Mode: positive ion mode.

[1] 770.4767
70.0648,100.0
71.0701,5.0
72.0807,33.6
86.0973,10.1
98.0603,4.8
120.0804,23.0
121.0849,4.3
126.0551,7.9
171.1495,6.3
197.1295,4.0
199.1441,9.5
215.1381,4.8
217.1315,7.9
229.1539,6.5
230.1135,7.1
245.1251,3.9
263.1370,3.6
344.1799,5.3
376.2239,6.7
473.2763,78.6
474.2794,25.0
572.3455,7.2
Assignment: Low-mass fragments fit 171.1495 C9H19N2O+, 126.0551 C6H8NO2+, 120.0804 C8H10N+, 72.0807 C4H10N+, 70.0648 C4H8N+. No formula scored well. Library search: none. RT 10.6 min.

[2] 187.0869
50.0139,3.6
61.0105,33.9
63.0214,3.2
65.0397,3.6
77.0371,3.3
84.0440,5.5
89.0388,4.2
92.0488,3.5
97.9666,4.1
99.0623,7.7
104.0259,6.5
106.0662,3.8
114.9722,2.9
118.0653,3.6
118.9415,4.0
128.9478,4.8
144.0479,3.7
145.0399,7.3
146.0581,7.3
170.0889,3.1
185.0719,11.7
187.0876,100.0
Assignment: Best ion formula, uncertain: C11H11N2O+. A better scan would help confirm this. RT 10.6 min.

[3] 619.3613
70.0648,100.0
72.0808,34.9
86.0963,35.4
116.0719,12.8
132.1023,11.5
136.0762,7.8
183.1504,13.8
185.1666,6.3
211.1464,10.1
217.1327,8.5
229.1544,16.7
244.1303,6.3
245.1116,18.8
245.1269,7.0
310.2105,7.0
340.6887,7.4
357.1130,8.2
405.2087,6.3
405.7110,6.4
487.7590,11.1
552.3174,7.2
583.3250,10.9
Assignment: Low-mass fragments fit 136.0762 C8H10NO+, 132.1023 C6H14NO2+, 86.0963 C5H12N+, 72.0808 C4H10N+, 70.0648 C4H8N+. No formula scored well. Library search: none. RT 10.6 min.

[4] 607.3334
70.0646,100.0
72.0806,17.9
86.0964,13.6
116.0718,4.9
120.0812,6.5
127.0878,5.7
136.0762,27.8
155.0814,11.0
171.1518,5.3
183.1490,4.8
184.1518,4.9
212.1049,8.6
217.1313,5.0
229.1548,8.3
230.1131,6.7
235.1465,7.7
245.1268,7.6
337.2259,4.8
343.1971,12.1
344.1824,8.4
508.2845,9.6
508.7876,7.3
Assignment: Low-mass fragments fit 155.0814 C7H11N2O2+, 136.0762 C8H10NO+, 120.0812 C8H10N+, 86.0964 C5H12N+, 72.0806 C4H10N+, 70.0646 C4H8N+. No formula scored well. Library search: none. RT 10.6 min.

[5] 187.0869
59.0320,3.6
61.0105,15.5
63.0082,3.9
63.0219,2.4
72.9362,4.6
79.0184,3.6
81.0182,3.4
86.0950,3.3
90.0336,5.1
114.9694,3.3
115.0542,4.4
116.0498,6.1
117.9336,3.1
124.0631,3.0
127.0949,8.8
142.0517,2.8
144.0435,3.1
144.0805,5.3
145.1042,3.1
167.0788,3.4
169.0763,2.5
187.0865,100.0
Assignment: Best ion formula, uncertain: C11H11N2O+. A better scan would help confirm this. RT 10.6 min.

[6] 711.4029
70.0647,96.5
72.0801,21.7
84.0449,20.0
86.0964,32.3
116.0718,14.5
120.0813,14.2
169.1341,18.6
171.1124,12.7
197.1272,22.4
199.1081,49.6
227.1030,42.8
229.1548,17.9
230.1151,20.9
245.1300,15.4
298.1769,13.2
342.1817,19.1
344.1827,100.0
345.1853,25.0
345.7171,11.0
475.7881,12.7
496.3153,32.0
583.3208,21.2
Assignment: Low-mass fragments fit 169.1341 C9H17N2O+, 120.0813 C8H10N+, 86.0964 C5H12N+, 84.0449 C4H6NO+, 70.0647 C4H8N+. No formula scored well. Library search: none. RT 10.6 min.

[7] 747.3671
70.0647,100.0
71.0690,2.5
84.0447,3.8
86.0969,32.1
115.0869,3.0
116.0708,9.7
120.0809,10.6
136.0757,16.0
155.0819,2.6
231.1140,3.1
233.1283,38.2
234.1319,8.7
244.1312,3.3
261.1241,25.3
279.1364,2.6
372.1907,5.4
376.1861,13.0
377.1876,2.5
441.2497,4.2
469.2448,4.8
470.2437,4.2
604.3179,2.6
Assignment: Low-mass fragments fit 136.0757 C8H10NO+, 120.0809 C8H10N+, 116.0708 C5H10NO2+, 86.0969 C5H12N+, 70.0647 C4H8N+. No formula scored well. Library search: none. RT 10.6 min.

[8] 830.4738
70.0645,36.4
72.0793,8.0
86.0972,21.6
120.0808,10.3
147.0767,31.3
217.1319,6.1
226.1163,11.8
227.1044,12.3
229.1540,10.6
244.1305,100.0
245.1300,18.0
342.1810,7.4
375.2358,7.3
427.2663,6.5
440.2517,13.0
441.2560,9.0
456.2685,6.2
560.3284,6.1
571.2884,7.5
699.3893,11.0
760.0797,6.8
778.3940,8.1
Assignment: Best ion formula, uncertain: C43H68N5O9S+. RT 10.6 min.
Peaks: 440.2517 = C20H34N5O6+ | 375.2358 = C23H35O2S+ | 147.0767 = C5H11N2O3+ | 120.0808 = C8H10N+ | 86.0972 = C5H12N+ | 70.0645 = C4H8N+

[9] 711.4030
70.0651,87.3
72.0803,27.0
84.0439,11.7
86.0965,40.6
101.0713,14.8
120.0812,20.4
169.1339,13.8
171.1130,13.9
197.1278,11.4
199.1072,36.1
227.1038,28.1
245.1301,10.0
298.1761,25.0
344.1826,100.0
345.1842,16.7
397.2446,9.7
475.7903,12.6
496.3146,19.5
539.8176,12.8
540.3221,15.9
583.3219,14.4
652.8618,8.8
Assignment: Low-mass fragments fit 171.1130 C8H15N2O2+, 169.1339 C9H17N2O+, 120.0812 C8H10N+, 101.0713 C4H9N2O+, 86.0965 C5H12N+, 84.0439 C4H6NO+, 72.0803 C4H10N+, 70.0651 C4H8N+. No formula scored well. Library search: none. RT 10.6 min.

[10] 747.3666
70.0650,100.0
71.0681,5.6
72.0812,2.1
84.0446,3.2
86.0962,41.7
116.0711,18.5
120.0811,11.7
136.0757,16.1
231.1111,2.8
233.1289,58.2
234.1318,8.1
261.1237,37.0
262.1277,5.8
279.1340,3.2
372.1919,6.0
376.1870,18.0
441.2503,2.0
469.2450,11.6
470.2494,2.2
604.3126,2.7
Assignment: Low-mass fragments fit 136.0757 C8H10NO+, 120.0811 C8H10N+, 116.0711 C5H10NO2+, 86.0962 C5H12N+, 70.0650 C4H8N+. No formula scored well. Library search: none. RT 10.6 min.

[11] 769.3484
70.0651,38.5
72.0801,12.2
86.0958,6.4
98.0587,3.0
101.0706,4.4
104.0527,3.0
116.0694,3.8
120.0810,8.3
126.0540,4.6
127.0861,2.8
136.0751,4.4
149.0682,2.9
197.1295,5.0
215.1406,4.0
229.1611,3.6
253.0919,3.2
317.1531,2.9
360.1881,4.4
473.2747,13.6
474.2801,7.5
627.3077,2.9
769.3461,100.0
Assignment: Low-mass fragments fit 120.0810 C8H10N+, 101.0706 C4H9N2O+, 70.0651 C4H8N+. No formula scored well. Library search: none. RT 10.6 min.

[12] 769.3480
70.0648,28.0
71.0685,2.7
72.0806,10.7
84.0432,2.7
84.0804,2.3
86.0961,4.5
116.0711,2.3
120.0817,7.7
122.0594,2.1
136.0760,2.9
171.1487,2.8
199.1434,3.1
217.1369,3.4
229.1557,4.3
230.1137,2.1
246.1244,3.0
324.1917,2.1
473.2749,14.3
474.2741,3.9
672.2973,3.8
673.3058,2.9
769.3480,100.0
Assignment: Low-mass fragments fit 136.0760 C8H10NO+, 116.0711 C5H10NO2+, 86.0961 C5H12N+, 84.0804 C5H10N+, 72.0806 C4H10N+, 70.0648 C4H8N+. No formula scored well. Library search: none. RT 10.6 min.

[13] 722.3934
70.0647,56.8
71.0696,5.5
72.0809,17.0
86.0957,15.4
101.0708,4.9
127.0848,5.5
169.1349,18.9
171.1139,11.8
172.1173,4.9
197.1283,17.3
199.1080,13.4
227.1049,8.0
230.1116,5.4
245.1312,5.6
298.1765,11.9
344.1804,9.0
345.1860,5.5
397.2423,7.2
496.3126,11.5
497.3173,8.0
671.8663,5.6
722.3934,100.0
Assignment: Low-mass fragments fit 101.0708 C4H9N2O+, 72.0809 C4H10N+, 70.0647 C4H8N+. No formula scored well. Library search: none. RT 10.6 min.

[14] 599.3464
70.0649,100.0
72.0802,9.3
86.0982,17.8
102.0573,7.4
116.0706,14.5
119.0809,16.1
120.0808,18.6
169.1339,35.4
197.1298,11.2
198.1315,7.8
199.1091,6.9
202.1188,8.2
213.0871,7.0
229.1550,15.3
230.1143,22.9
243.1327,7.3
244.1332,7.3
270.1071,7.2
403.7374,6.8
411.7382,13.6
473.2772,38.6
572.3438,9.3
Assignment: Low-mass fragments fit 169.1339 C9H17N2O+, 120.0808 C8H10N+, 116.0706 C5H10NO2+, 70.0649 C4H8N+. No formula scored well. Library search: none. RT 10.6 min.

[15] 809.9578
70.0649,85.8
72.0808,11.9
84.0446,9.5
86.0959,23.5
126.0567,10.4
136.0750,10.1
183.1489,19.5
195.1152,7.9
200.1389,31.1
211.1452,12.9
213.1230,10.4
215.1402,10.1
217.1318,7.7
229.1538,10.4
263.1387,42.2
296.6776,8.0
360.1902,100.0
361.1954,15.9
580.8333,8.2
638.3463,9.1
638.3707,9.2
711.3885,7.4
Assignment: Low-mass fragments fit 86.0959 C5H12N+, 84.0446 C4H6NO+, 72.0808 C4H10N+, 70.0649 C4H8N+. No formula scored well. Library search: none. RT 10.6 min.

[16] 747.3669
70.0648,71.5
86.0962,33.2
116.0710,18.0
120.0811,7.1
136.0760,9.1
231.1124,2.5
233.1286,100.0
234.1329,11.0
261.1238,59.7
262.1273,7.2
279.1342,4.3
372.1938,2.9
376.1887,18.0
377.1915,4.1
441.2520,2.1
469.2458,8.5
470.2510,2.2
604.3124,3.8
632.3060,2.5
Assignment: Low-mass fragments fit 136.0760 C8H10NO+, 120.0811 C8H10N+, 116.0710 C5H10NO2+, 86.0962 C5H12N+, 70.0648 C4H8N+. No formula scored well. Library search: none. RT 10.6 min.

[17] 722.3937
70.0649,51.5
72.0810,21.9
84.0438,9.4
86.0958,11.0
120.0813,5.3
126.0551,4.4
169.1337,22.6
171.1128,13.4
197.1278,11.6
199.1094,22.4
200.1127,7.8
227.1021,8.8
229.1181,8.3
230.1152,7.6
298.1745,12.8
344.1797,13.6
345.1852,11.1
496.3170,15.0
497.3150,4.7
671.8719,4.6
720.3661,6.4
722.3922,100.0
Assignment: Low-mass fragments fit 171.1128 C8H15N2O2+, 169.1337 C9H17N2O+, 126.0551 C6H8NO2+, 120.0813 C8H10N+, 72.0810 C4H10N+, 70.0649 C4H8N+. No formula scored well. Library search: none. RT 10.6 min.

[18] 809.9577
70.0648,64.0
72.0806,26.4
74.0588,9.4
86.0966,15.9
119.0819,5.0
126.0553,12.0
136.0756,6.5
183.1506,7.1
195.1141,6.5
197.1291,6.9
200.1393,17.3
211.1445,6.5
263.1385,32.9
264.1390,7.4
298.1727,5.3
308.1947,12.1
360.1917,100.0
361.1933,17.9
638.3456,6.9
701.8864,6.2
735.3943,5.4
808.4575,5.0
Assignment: Low-mass fragments fit 136.0756 C8H10NO+, 126.0553 C6H8NO2+, 119.0819 C4H11N2O2+, 86.0966 C5H12N+, 72.0806 C4H10N+, 70.0648 C4H8N+. No formula scored well. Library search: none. RT 10.6 min.

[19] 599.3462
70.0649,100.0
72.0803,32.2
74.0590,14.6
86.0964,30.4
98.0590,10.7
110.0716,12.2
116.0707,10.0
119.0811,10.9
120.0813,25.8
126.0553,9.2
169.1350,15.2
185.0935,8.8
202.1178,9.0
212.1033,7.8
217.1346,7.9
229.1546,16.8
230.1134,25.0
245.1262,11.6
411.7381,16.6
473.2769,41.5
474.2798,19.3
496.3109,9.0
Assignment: Low-mass fragments fit 126.0553 C6H8NO2+, 120.0813 C8H10N+, 119.0811 C4H11N2O2+, 116.0707 C5H10NO2+, 110.0716 C5H8N3+, 86.0964 C5H12N+, 72.0803 C4H10N+, 70.0649 C4H8N+. No formula scored well. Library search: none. RT 10.7 min.

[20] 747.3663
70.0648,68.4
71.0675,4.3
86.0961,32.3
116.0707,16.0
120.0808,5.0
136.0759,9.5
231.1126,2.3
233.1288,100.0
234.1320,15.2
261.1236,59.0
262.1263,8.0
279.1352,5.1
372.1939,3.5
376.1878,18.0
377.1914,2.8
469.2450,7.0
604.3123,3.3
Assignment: Low-mass fragments fit 136.0759 C8H10NO+, 120.0808 C8H10N+, 116.0707 C5H10NO2+, 86.0961 C5H12N+, 70.0648 C4H8N+. No formula scored well. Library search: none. RT 10.7 min.

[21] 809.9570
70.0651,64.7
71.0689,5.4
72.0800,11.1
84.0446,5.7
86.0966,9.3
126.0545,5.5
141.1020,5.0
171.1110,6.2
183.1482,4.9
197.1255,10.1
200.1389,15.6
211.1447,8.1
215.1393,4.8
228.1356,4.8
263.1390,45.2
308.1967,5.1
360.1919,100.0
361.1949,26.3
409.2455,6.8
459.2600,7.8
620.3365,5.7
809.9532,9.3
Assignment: Low-mass fragments fit 86.0966 C5H12N+, 84.0446 C4H6NO+, 70.0651 C4H8N+. No formula scored well. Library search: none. RT 10.7 min.

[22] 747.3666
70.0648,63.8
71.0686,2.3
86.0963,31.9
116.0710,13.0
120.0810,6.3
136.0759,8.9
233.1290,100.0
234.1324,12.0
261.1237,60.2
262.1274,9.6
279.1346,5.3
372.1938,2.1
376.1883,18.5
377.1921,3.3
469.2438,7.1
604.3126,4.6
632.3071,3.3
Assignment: Low-mass fragments fit 136.0759 C8H10NO+, 120.0810 C8H10N+, 116.0710 C5H10NO2+, 86.0963 C5H12N+, 70.0648 C4H8N+. No formula scored well. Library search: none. RT 10.7 min.

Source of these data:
Sample origin: Pseudomonas aeruginosa
Instrument: timsTOF Pro
Preparation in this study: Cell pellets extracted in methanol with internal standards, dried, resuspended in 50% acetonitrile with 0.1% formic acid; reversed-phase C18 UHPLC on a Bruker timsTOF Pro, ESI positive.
Run details: strain: isolate CH4528; medium: LB medium; extract: methanol; material: bacterial cell pellet; time: grown to OD600 about 2; method: reversed-phase C18 LC-MS, ESI positive, timsTOF Pro
Project: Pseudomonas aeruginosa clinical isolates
